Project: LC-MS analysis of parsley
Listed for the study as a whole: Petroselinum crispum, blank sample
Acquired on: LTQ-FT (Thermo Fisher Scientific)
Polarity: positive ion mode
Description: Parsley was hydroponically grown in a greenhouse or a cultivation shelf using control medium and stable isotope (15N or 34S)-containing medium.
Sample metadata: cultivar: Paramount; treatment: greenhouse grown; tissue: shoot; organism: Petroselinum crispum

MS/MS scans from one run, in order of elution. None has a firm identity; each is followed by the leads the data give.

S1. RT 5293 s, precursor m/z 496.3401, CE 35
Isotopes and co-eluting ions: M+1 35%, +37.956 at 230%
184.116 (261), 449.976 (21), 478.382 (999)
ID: Best ion formula, uncertain: C24H51NO7P+. A better scan would help confirm this. Much of the strong signal is not assigned to this ion.

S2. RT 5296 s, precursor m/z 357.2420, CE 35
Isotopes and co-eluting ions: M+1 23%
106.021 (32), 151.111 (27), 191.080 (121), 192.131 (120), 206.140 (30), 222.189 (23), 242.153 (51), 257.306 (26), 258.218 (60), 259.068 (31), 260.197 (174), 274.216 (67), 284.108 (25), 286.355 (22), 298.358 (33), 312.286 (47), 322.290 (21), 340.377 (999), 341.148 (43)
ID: Ion formula C23H33O3+; adduct and structure open. A better scan would help confirm this. Much of the strong signal is not assigned to this ion.

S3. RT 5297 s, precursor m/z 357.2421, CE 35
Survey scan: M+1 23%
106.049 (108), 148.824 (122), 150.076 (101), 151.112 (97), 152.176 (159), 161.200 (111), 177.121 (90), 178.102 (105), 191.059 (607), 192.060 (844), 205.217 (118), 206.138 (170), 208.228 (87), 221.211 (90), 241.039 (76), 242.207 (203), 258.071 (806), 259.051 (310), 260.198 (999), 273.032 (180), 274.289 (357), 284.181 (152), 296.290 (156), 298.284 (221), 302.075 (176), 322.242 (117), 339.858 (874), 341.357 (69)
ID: Ion formula C23H33O3+; adduct and structure open. A better scan would help confirm this. Much of the strong signal is not assigned to this ion.

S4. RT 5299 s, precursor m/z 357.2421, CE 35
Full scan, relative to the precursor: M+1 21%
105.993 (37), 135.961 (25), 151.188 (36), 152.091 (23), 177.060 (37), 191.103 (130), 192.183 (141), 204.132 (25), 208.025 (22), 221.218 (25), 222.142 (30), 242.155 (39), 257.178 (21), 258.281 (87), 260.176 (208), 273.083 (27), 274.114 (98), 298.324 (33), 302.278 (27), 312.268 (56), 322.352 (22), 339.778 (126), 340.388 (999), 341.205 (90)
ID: Ion formula C23H33O3+; adduct and structure open. A better scan would help confirm this. Much of the strong signal is not assigned to this ion.

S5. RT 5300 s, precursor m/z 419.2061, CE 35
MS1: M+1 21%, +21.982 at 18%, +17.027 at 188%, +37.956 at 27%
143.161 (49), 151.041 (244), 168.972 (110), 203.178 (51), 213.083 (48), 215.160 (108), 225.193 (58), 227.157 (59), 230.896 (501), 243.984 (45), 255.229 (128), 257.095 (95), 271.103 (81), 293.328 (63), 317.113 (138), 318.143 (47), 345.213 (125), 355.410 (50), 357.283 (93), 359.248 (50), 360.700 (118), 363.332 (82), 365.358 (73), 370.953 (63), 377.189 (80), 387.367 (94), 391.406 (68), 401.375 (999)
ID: Best ion formula, uncertain: C23H31O7+. This ion alone may not settle the call. Much of the strong signal is not assigned to this ion.

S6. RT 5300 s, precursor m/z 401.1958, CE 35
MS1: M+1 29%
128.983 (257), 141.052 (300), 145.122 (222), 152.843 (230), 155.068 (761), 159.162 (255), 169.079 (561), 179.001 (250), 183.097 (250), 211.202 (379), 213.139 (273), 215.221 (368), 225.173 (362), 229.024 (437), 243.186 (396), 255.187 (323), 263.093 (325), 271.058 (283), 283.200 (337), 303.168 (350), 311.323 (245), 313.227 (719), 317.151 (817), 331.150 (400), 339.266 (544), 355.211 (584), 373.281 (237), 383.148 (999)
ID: Ion formula C23H29O6+; adduct and structure open. A better scan would help confirm this. Much of the strong signal is not assigned to this ion.

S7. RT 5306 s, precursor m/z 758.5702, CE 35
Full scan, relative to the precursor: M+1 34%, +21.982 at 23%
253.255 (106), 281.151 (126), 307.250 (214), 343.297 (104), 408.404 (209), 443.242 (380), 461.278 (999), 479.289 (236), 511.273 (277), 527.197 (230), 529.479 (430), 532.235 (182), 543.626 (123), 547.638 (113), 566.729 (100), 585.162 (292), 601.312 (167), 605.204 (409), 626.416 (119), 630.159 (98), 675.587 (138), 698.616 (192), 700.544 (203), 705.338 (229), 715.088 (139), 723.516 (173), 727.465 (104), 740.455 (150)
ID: Best ion formula, uncertain: C42H81NO8P+. A better scan would help confirm this. Much of the strong signal is not assigned to this ion.

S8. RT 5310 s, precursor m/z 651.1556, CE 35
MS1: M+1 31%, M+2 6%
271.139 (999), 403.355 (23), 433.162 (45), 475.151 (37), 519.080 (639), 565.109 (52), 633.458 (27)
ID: Ion formula C29H31O17+; adduct and structure open. A better scan would help confirm this.

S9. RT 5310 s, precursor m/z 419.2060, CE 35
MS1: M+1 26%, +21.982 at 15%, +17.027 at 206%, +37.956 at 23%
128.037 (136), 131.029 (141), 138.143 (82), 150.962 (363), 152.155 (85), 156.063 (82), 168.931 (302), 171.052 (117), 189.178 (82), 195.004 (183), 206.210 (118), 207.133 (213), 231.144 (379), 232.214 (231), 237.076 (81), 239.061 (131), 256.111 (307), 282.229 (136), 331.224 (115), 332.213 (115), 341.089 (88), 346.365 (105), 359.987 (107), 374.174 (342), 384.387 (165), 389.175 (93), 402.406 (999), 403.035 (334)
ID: Best ion formula, uncertain: C23H31O7+. This ion alone may not settle the call. Much of the strong signal is not assigned to this ion.

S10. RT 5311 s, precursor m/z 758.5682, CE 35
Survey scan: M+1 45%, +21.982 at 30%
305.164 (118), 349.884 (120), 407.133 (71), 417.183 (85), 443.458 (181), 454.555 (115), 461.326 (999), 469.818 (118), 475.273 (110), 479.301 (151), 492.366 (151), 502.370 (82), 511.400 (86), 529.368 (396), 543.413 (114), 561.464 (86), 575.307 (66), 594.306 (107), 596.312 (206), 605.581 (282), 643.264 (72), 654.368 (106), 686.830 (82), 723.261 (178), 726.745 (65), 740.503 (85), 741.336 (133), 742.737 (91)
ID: A weak lead: PC 34:2, C42H80NO8P, [M+H]+. (p = 0.65)

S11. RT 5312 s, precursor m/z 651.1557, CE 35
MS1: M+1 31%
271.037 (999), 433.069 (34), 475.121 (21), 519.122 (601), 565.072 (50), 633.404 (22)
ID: Ion formula C29H31O17+; adduct and structure open. A better scan would help confirm this.

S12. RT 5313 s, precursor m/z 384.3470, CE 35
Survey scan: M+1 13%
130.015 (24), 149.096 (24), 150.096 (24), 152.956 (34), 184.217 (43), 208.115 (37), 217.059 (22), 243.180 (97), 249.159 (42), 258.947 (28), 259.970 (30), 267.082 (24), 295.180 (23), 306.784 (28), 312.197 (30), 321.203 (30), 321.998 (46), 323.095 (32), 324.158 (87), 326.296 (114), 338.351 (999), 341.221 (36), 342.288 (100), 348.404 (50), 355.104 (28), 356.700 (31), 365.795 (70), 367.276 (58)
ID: Best ion formula, uncertain: C23H46NO3+. A better scan would help confirm this.

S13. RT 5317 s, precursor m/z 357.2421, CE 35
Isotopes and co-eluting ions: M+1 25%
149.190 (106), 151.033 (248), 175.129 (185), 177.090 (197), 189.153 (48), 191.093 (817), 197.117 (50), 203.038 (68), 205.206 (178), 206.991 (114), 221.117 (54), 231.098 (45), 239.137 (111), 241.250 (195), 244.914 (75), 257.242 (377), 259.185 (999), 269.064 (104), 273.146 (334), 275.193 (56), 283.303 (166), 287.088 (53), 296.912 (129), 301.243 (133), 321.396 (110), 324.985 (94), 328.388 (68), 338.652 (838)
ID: Ion formula C23H33O3+; adduct and structure open. A better scan would help confirm this. Much of the strong signal is not assigned to this ion.

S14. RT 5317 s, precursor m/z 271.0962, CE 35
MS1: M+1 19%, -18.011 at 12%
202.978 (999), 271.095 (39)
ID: Best ion formula, uncertain: C16H15O4+. A better scan would help confirm this. Much of the strong signal is not assigned to this ion.

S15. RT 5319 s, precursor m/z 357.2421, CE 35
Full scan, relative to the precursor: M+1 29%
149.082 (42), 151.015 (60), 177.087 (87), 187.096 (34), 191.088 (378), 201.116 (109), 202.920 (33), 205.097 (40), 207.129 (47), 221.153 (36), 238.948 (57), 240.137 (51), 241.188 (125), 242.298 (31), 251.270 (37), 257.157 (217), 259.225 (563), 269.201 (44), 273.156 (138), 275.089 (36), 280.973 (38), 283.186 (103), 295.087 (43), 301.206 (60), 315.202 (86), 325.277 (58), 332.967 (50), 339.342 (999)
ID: Ion formula C23H33O3+; adduct and structure open. A better scan would help confirm this. Much of the strong signal is not assigned to this ion.

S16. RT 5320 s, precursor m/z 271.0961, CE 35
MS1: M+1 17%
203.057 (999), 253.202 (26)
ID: Best ion formula, uncertain: C16H15O4+. A better scan would help confirm this. Much of the strong signal is not assigned to this ion.

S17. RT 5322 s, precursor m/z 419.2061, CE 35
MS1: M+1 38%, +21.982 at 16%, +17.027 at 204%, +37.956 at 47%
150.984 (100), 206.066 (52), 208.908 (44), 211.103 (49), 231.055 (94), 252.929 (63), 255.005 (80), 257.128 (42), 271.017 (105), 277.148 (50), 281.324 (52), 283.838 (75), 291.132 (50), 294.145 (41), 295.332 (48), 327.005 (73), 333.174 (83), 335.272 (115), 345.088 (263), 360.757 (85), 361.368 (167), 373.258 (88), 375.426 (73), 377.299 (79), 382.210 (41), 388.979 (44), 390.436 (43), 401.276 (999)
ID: Best ion formula, uncertain: C23H31O7+. This ion alone may not settle the call. Much of the strong signal is not assigned to this ion.

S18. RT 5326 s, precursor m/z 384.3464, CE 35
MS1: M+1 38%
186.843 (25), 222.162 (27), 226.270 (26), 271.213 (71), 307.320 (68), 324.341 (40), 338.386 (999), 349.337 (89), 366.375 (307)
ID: Best ion formula, uncertain: C23H46NO3+. A better scan would help confirm this. Much of the strong signal is not assigned to this ion.

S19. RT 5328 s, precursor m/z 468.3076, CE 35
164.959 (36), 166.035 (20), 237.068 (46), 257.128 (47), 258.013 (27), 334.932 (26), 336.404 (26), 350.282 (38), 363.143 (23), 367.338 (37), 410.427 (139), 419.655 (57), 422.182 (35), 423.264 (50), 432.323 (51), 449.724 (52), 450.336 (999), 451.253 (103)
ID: Best ion formula, uncertain: C22H47NO7P+. Much of the strong signal is not assigned to this ion.
